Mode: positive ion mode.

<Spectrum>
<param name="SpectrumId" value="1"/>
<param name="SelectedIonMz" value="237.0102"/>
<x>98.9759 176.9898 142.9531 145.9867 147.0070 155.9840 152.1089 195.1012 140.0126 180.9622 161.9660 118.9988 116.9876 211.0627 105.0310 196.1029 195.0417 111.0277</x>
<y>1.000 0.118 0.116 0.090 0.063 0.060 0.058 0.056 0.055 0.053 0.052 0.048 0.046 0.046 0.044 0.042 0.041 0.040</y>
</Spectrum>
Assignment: Reads as inorganic or metal-containing ion. A better scan would help confirm this. Confidence 0.78. Elutes at 182 s.

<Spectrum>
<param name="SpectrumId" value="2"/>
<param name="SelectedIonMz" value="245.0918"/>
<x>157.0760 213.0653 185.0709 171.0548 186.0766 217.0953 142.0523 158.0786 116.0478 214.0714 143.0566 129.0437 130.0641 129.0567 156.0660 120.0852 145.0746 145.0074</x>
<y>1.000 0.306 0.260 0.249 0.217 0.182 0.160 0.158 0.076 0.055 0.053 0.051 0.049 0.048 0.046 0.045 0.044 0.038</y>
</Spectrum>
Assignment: Ion C13H13N2O3+, likely [M+H]+ of C13H12N2O3; structure open. Confidence 0.84. Elutes at 202 s.
Fragment ions: 129.0437 = C8H5N2+ (loss of C5H8O3) | 130.0641 = C9H8N+ (loss of C4H5NO3) | 142.0523 = C9H6N2+• | 145.0746 = C9H9N2+ (loss of C4H4O3) | 157.0760 = C10H9N2+ (loss of C3H4O3) | 171.0548 = C10H7N2O+ (loss of C3H6O2) | 185.0709 = C11H9N2O+ (loss of C2H4O2) | 213.0653 = C12H9N2O2+ (loss of CH4O) | 217.0953 = C12H13N2O2+ (loss of CO)

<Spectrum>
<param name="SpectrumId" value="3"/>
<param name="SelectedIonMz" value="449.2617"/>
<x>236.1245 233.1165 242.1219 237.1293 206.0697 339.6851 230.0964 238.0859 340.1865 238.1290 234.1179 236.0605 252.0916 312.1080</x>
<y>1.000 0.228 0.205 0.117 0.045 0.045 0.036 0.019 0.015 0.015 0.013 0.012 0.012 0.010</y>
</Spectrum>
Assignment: Tentatively C7-HSL, CCCCCCC(=O)NC1CCOC1=O or a related isomer (C11H19NO3, [2M+Na]+). Class: Carboxylic acids and derivatives. This ion alone may not settle the call. Confidence 0.65. Elutes at 227 s.
Fragment ions: 233.1165 = C14H17O3+ | 236.1245 = C11H19NNaO3+

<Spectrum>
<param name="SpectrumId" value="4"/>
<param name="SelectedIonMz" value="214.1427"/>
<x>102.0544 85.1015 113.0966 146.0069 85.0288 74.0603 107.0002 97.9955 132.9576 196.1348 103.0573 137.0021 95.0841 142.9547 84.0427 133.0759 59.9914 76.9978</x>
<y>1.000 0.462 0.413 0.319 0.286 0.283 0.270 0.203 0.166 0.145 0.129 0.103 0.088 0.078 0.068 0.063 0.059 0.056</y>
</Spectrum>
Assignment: [M+H]+ of C11H19NO3; probably C7-HSL, CCCCCCC(=O)NC1CCOC1=O or a near isomer. Class: Carboxylic acids and derivatives. Confidence 0.75. Elutes at 226 s.
Structure candidates for C11H19NO3 [M+H]+, most likely first: C7-HSL, CCCCCCC(=O)NC1CCOC1=O 0.49 | 5-methyl-N-[(3S)-2-oxooxolan-3-yl]hexanamide, CC(C)CCCC(=O)NC1CCOC1=O 0.03 | CCCC(C)CC(=O)NC1CCOC1=O (in silico) 0.03 | something else 0.45
Fragment ions: 74.0603 = C3H8NO+ (loss of C8H12O2) | 85.0288 = C4H5O2+ (loss of C7H15NO) | 85.1015 = C6H13+ (loss of C5H7NO3) | 95.0841 = C7H11+ (loss of C4H9NO3) | 102.0544 = C4H8NO2+ (loss of C7H12O)

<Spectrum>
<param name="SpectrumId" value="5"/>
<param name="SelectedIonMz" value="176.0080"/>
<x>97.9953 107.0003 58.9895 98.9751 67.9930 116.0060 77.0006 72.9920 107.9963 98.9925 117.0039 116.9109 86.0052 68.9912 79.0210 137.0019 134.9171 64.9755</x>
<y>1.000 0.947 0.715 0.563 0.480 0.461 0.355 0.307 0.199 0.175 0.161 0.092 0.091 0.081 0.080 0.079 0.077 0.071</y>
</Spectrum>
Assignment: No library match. Formula: undetermined. Elutes at 179 s.

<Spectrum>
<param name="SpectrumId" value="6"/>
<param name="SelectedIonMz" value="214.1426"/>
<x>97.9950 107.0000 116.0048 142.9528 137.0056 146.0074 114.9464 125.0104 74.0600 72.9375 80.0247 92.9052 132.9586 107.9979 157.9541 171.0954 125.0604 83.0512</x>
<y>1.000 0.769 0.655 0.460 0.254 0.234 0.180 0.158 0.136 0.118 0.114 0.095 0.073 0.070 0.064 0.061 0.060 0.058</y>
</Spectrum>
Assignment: The ion is C11H20NO3+. A better scan would help confirm this. Much of the strong signal is not assigned to this ion. Elutes at 220 s.

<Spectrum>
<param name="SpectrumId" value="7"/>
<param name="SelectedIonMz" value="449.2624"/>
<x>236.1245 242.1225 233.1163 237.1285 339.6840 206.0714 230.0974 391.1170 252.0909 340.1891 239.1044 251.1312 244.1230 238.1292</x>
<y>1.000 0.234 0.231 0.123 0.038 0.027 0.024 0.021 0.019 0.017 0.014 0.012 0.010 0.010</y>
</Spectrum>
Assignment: Tentatively C7-HSL, CCCCCCC(=O)NC1CCOC1=O or a related isomer (C11H19NO3, [2M+Na]+). This ion alone may not settle the call. Confidence 0.64. Elutes at 235 s.
Fragment ions: 233.1163 = C14H17O3+ | 236.1245 = C11H19NNaO3+

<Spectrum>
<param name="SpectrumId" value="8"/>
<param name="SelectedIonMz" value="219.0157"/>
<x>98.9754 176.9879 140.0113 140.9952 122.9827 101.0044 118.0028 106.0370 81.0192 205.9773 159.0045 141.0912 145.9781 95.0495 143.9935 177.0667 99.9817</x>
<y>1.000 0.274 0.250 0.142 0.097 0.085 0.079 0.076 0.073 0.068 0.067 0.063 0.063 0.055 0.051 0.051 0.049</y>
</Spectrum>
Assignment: Reads as inorganic or metal-containing ion. A better scan would help confirm this. Confidence 0.77. Elutes at 193 s.

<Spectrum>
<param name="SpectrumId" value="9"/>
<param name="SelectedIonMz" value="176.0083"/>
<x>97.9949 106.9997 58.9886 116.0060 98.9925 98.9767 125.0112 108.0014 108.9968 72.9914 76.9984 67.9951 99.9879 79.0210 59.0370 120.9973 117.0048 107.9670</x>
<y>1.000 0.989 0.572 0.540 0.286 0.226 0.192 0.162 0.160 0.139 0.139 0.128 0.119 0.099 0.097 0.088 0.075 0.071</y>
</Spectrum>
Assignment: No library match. Formula: undetermined. Elutes at 178 s.

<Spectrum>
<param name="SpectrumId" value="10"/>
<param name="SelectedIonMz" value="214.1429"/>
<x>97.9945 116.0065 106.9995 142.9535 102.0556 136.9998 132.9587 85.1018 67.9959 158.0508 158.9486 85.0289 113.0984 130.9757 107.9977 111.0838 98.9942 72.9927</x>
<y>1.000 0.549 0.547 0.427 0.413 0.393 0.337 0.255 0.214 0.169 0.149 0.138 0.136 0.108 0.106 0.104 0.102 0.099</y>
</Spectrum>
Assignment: Ion formula probably C11H20NO3+. Much of the strong signal is not assigned to this ion. Elutes at 221 s.

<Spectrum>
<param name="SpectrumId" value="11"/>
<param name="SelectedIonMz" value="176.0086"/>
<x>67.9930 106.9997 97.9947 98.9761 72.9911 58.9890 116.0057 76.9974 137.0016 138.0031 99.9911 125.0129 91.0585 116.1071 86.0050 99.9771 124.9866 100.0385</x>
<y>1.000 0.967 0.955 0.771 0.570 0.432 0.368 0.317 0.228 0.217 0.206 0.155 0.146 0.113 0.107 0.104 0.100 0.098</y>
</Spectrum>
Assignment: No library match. Formula: undetermined. Elutes at 216 s.

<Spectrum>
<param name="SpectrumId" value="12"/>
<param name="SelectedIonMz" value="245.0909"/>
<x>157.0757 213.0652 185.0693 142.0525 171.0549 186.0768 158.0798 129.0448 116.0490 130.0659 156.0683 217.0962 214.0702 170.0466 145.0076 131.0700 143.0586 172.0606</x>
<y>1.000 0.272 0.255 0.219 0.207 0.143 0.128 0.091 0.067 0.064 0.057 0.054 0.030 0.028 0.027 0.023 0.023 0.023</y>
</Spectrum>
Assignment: Ion C13H13N2O3+, likely [M+H]+ of C13H12N2O3; structure open. Confidence 0.86. Elutes at 210 s.
Fragment ions: 116.0490 = C8H6N+ (loss of C5H7NO3) | 129.0448 = C8H5N2+ (loss of C5H8O3) | 142.0525 = C9H6N2+• | 157.0757 = C10H9N2+ (loss of C3H4O3) | 171.0549 = C10H7N2O+ (loss of C3H6O2) | 185.0693 = C11H9N2O+ (loss of C2H4O2) | 186.0768 = C11H10N2O+• | 213.0652 = C12H9N2O2+ (loss of CH4O) | 217.0962 = C12H13N2O2+ (loss of CO)

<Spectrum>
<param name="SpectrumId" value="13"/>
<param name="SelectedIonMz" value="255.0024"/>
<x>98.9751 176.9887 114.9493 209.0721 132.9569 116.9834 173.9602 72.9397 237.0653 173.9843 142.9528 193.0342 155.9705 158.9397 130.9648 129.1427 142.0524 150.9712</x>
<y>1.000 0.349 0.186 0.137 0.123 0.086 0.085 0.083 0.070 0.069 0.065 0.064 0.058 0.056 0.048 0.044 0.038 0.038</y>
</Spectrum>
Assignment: Reads as inorganic or metal-containing ion. Confidence 0.80. Elutes at 185 s.

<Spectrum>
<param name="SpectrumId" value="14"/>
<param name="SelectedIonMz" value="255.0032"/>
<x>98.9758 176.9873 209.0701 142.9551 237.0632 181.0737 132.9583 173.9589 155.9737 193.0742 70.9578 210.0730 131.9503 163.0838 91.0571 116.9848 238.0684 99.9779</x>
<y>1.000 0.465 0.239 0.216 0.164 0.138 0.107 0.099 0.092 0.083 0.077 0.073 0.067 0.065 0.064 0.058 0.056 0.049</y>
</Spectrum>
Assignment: Reads as inorganic or metal-containing ion. Confidence 0.80. Elutes at 187 s.

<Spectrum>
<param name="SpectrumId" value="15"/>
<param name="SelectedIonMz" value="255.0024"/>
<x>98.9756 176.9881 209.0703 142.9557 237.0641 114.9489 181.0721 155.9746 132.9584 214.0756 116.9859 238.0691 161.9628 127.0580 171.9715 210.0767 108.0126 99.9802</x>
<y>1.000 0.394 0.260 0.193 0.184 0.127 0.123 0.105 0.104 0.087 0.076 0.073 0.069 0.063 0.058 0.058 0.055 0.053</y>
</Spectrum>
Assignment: Reads as inorganic or metal-containing ion. A better scan would help confirm this. Confidence 0.78. Elutes at 202 s.

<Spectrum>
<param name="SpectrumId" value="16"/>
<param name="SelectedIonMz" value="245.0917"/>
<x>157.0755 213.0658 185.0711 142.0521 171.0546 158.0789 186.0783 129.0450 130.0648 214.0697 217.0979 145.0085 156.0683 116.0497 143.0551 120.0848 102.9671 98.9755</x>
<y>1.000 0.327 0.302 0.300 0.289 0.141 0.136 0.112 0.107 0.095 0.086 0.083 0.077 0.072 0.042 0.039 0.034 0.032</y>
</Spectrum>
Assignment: Ion C13H13N2O3+, likely [M+H]+ of C13H12N2O3; structure open. Confidence 0.85. Elutes at 201 s.
Fragment ions: 116.0497 = C8H6N+ (loss of C5H7NO3) | 129.0450 = C8H5N2+ (loss of C5H8O3) | 130.0648 = C9H8N+ (loss of C4H5NO3) | 142.0521 = C9H6N2+• | 157.0755 = C10H9N2+ (loss of C3H4O3) | 171.0546 = C10H7N2O+ (loss of C3H6O2) | 186.0783 = C11H10N2O+• | 213.0658 = C12H9N2O2+ (loss of CH4O)

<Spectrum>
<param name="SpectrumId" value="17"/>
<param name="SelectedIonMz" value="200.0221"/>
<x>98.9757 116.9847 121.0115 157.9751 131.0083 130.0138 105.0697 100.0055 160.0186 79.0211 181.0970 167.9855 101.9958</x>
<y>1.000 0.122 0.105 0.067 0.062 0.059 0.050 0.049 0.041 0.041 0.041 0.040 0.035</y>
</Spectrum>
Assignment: Reads as inorganic or metal-containing ion. Confidence 0.80. Elutes at 187 s.

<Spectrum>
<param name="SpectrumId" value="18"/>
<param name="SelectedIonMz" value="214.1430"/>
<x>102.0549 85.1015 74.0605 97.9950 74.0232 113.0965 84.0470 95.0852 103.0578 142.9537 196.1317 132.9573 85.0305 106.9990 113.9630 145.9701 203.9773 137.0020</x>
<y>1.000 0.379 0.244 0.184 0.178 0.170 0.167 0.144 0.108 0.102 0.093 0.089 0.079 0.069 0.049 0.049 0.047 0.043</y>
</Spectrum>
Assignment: [M+H]+ of C11H19NO3; best candidate, uncertain: C7-HSL, CCCCCCC(=O)NC1CCOC1=O. Class: Carboxylic acids and derivatives. Confidence 0.50. Elutes at 234 s.
Structure candidates for C11H19NO3 [M+H]+, most likely first: C7-HSL, CCCCCCC(=O)NC1CCOC1=O 0.50 | 5-methyl-N-[(3S)-2-oxooxolan-3-yl]hexanamide, CC(C)CCCC(=O)NC1CCOC1=O 0.03 | CCCC(C)CC(=O)NC1CCOC1=O (in silico) 0.03 | something else 0.44
Fragment ions: 74.0232 = C2H4NO2+ (loss of C9H16O) | 74.0605 = C3H8NO+ (loss of C8H12O2) | 85.1015 = C6H13+ (loss of C5H7NO3) | 95.0852 = C7H11+ (loss of C4H9NO3) | 102.0549 = C4H8NO2+ (loss of C7H12O) | 113.0965 = C7H13O+ (loss of C4H7NO2) | 196.1317 = C11H18NO2+ (loss of H2O)

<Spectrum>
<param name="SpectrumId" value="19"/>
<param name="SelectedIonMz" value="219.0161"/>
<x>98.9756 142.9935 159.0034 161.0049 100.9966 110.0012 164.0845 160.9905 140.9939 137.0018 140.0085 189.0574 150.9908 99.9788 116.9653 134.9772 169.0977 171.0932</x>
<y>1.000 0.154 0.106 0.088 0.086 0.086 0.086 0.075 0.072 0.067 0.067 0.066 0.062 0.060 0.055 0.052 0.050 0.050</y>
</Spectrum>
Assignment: Reads as inorganic or metal-containing ion. A better scan would help confirm this. Confidence 0.78. Elutes at 196 s.

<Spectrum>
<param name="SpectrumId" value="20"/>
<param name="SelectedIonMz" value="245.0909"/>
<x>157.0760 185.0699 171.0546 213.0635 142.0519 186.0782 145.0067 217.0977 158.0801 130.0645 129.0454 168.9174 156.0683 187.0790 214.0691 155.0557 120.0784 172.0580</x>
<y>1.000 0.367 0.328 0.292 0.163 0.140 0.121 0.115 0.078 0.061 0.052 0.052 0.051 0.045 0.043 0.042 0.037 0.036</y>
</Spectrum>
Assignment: Ion C13H13N2O3+, likely [M+H]+ of C13H12N2O3; structure open. Confidence 0.84. Elutes at 199 s.
Fragment ions: 130.0645 = C9H8N+ (loss of C4H5NO3) | 142.0519 = C9H6N2+• | 157.0760 = C10H9N2+ (loss of C3H4O3) | 171.0546 = C10H7N2O+ (loss of C3H6O2) | 185.0699 = C11H9N2O+ (loss of C2H4O2) | 186.0782 = C11H10N2O+• | 213.0635 = C12H9N2O2+ (loss of CH4O)

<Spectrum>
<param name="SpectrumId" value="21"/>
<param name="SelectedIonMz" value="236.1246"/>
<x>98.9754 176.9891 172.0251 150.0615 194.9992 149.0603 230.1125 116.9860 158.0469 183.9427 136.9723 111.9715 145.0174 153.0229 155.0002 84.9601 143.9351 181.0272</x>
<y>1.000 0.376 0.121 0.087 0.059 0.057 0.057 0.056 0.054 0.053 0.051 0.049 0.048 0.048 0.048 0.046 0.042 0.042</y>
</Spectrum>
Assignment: The ion is C11H19NNaO3+. This ion alone may not settle the call. Much of the strong signal is not assigned to this ion. Elutes at 223 s.

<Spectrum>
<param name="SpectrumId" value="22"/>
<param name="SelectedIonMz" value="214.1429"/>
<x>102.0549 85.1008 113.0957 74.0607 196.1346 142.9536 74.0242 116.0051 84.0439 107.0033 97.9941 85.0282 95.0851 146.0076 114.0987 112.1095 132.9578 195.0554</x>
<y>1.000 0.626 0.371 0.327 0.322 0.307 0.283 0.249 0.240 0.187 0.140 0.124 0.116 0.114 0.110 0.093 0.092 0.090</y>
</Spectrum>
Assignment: [M+H]+ of C11H19NO3; probably C7-HSL, CCCCCCC(=O)NC1CCOC1=O or a near isomer. Class: Carboxylic acids and derivatives. Confidence 0.74. Elutes at 228 s.
Structure candidates for C11H19NO3 [M+H]+, most likely first: C7-HSL, CCCCCCC(=O)NC1CCOC1=O 0.49 | 5-methyl-N-[(3S)-2-oxooxolan-3-yl]hexanamide, CC(C)CCCC(=O)NC1CCOC1=O 0.03 | CCCC(C)CC(=O)NC1CCOC1=O (in silico) 0.03 | something else 0.45
Fragment ions: 74.0242 = C2H4NO2+ (loss of C9H16O) | 84.0439 = C4H6NO+ (loss of C7H14O2) | 85.0282 = C4H5O2+ (loss of C7H15NO) | 85.1008 = C6H13+ (loss of C5H7NO3) | 95.0851 = C7H11+ (loss of C4H9NO3) | 102.0549 = C4H8NO2+ (loss of C7H12O) | 113.0957 = C7H13O+ (loss of C4H7NO2)

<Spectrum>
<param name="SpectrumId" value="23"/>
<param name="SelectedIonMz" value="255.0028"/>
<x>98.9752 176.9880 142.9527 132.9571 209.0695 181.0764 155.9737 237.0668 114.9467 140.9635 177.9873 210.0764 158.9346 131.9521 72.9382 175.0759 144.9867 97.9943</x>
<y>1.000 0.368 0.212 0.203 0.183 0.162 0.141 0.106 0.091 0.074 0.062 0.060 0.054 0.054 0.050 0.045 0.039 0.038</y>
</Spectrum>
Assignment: Reads as inorganic or metal-containing ion. Confidence 0.80. Elutes at 184 s.

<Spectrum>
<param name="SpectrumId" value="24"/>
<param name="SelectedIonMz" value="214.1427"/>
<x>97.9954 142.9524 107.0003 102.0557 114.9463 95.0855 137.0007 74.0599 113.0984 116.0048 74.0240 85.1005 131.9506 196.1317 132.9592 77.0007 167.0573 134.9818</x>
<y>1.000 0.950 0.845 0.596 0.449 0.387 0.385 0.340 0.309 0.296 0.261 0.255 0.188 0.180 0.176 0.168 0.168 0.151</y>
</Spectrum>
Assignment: The ion is C11H20NO3+. Much of the strong signal is not assigned to this ion. Elutes at 223 s.

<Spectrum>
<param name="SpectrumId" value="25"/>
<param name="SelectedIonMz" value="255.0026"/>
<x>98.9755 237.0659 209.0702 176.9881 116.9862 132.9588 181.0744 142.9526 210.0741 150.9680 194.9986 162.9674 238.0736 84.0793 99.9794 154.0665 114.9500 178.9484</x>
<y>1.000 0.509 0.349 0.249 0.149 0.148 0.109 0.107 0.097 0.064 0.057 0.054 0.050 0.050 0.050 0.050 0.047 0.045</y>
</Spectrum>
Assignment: Reads as inorganic or metal-containing ion. A better scan would help confirm this. Confidence 0.78. Elutes at 205 s.

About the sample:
Mass spectrometer: impact
Material: PA mix standards: phenazines, quinolones, homoserine lactones, rhamnolipids
Setting: static 24-well plate, 37 C
Run type: standard
Time: 72 h
Study: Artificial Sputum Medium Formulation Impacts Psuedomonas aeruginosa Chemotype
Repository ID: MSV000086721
